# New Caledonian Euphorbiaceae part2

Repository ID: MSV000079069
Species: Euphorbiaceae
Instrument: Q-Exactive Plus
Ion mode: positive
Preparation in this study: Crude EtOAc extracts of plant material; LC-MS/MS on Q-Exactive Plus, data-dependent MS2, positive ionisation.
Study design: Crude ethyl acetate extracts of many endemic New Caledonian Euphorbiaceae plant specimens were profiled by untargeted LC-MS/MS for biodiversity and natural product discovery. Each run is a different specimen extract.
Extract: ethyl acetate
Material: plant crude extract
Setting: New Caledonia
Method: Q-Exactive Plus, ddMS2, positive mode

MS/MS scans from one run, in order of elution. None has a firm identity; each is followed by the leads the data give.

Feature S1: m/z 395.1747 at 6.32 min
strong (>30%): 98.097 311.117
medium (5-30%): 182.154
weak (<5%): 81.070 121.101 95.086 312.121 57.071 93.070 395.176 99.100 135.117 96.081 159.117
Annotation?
Small ions: 98.097 C6H12N+. No confident formula. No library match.

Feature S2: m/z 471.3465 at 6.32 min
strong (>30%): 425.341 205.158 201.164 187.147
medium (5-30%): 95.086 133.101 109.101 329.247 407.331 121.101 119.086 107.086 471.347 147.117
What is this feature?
Small ions: 133.101 C10H13+, 121.101 C9H13+, 119.086 C9H11+, 109.101 C8H13+, 107.086 C8H11+, 95.086 C7H11+. No confident formula. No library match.

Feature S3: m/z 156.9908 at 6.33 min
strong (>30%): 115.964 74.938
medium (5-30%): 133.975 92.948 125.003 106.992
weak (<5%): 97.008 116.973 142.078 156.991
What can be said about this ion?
Reads as inorganic or metal-containing ion. Confidence 0.80.

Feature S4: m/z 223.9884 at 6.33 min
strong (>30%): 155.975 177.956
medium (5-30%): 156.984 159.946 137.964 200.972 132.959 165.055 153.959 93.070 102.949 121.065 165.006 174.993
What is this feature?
Reads as inorganic or metal-containing ion. Confidence 0.80.

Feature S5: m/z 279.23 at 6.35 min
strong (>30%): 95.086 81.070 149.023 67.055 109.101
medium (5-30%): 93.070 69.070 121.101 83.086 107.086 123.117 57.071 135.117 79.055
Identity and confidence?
Small ions: 135.117 C10H15+, 123.117 C9H15+, 83.086 C6H11+, 79.055 C6H7+, 69.070 C5H9+, 67.055 C5H7+. No confident formula. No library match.

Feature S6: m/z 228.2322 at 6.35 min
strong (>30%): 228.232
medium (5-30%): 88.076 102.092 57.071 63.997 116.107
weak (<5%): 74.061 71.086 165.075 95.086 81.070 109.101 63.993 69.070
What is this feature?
Small ions: 116.107 C6H14NO+, 102.092 C5H12NO+, 88.076 C4H10NO+, 74.061 C3H8NO+, 71.086 C5H11+, 69.070 C5H9+. No confident formula. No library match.

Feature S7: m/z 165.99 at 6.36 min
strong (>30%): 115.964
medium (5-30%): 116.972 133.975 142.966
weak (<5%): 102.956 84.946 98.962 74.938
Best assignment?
Reads as inorganic or metal-containing ion. Confidence 0.80.

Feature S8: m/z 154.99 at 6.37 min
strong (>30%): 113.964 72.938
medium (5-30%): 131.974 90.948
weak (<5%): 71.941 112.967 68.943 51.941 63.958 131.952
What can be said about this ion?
Reads as inorganic or metal-containing ion. Confidence 0.80.

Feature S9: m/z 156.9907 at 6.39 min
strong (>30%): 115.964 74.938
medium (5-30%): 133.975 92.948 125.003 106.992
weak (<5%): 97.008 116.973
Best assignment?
Reads as inorganic or metal-containing ion. Confidence 0.80.

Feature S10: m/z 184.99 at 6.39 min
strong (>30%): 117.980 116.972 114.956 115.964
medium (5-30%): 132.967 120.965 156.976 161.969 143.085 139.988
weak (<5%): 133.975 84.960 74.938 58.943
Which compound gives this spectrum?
Reads as inorganic or metal-containing ion. Confidence 0.80.

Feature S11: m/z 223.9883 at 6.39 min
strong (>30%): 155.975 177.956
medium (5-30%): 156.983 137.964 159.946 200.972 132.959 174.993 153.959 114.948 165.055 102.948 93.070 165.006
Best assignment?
Reads as inorganic or metal-containing ion. Confidence 0.80.

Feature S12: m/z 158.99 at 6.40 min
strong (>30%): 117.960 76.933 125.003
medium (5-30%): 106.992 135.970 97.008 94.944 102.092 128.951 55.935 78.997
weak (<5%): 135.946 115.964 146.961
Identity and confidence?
Reads as inorganic or metal-containing ion. Confidence 0.80.

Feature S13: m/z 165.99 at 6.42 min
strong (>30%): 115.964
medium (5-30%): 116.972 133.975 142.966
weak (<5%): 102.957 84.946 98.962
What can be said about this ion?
Reads as inorganic or metal-containing ion. Confidence 0.80.

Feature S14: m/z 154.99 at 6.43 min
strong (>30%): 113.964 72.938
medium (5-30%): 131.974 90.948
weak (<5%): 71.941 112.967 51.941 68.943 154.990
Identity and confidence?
Reads as inorganic or metal-containing ion. Confidence 0.80.

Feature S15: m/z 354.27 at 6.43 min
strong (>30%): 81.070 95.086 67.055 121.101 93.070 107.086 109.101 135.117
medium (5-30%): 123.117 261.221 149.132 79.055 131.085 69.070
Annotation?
Small ions: 149.132 C11H17+, 135.117 C10H15+, 131.085 C10H11+, 123.117 C9H15+, 121.101 C9H13+, 109.101 C8H13+, 107.086 C8H11+, 95.086 C7H11+, 93.070 C7H9+, 81.070 C6H9+, 79.055 C6H7+, 69.070 C5H9+, 67.055 C5H7+. No confident formula. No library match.

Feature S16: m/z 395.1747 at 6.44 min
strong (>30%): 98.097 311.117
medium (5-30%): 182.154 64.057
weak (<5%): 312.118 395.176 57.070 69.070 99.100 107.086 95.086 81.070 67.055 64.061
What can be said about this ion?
Small ions: 98.097 C6H12N+. No confident formula. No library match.

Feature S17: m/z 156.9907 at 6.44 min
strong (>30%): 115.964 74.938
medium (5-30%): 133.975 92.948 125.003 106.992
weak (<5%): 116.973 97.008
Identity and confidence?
Reads as inorganic or metal-containing ion. Confidence 0.80.

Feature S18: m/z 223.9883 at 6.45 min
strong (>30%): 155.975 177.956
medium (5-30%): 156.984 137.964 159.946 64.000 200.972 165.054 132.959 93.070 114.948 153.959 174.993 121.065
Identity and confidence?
Reads as inorganic or metal-containing ion. Confidence 0.80.

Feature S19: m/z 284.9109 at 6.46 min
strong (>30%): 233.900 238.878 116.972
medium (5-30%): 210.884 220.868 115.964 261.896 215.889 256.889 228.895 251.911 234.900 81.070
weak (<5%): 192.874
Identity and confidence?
Reads as inorganic or metal-containing ion. Confidence 0.80.

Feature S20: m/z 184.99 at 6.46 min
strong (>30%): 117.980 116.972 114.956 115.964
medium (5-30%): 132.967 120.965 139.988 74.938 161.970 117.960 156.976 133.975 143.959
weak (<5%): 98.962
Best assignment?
Reads as inorganic or metal-containing ion. Confidence 0.80.

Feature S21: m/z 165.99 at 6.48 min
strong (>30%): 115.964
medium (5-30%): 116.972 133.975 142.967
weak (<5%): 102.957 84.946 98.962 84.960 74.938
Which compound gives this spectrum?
Reads as inorganic or metal-containing ion. Confidence 0.80.

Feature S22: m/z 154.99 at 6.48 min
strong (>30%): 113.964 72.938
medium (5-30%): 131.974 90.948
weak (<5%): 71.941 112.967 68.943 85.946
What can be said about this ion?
Reads as inorganic or metal-containing ion. Confidence 0.80.

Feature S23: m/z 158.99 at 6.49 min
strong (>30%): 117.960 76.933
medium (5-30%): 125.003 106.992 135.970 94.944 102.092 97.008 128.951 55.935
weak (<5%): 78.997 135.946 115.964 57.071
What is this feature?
Reads as inorganic or metal-containing ion. Confidence 0.80.

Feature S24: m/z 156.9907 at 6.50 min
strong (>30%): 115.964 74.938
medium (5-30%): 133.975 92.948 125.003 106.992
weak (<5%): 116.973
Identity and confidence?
Reads as inorganic or metal-containing ion. Confidence 0.80.

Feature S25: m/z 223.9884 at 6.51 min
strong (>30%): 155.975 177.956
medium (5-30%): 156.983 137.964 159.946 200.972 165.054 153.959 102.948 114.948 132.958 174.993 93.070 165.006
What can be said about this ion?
Reads as inorganic or metal-containing ion. Confidence 0.80.

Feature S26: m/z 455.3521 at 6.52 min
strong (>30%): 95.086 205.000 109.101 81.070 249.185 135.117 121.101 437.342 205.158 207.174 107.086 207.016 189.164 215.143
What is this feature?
Small ions: 135.117 C10H15+, 121.101 C9H13+, 109.101 C8H13+, 107.086 C8H11+, 95.086 C7H11+, 81.070 C6H9+. No confident formula. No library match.

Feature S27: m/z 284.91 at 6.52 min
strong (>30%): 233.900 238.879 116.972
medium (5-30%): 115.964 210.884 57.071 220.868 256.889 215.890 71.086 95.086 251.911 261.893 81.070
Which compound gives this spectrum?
Reads as inorganic or metal-containing ion. Confidence 0.80.

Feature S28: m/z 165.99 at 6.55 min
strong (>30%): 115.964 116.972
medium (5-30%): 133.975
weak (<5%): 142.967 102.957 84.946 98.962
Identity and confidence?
Reads as inorganic or metal-containing ion. Confidence 0.80.

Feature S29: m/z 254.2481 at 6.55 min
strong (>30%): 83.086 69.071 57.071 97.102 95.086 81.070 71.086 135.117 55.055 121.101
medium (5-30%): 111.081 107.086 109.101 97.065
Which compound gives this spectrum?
Small ions: 111.081 C7H11O+, 109.101 C8H13+, 97.102 C7H13+, 97.065 C6H9O+, 95.086 C7H11+, 83.086 C6H11+, 81.070 C6H9+. No confident formula. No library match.
